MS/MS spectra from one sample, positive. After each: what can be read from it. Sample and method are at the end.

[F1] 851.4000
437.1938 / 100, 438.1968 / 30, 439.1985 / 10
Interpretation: Ion formula probably C48H60NaO12+. RT 328 s.

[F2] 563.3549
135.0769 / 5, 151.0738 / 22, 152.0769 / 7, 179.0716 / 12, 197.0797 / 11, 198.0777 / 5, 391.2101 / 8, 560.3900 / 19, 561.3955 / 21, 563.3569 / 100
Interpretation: Ion formula probably C30H52NaO8+. RT 647 s.

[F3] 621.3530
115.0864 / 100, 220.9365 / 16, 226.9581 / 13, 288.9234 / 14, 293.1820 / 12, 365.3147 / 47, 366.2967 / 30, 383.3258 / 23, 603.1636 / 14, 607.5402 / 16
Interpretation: No formula scored well. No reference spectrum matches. RT 554 s.

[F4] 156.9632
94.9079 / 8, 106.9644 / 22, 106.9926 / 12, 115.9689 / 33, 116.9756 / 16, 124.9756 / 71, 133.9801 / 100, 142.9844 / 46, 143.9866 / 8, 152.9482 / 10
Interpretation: Likely inorganic or metal-containing ion. RT 162 s.

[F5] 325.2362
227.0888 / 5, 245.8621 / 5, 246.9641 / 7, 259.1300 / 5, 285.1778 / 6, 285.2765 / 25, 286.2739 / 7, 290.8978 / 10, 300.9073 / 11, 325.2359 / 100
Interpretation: Ion formula probably C19H33O4+. The call may need more than this one scan. RT 486 s.

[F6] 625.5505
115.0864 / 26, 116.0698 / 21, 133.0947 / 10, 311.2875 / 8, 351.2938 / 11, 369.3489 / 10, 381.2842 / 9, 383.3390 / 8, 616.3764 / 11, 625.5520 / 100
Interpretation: No formula scored well. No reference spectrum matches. RT 646 s.

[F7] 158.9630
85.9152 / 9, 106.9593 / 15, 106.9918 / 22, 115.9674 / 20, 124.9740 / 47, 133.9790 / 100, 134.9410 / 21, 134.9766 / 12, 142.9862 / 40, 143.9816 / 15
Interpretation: Likely inorganic or metal-containing ion. RT 152 s.

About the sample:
Mass spectrometer: maXis
Study design: Subgingival and supragingival biofilms from adults with chronic periodontitis were sampled before and after a sodium hypochlorite or water rinse. Metabolite profiles were measured by LC-MS/MS and related to pocket depth and treatment over three visits.
Clinical group: chronic periodontitis
Time: month 3 (visit 3)
Method: C18 reversed-phase UPLC, maXis Q-TOF, positive ESI
Study: Periodontitis
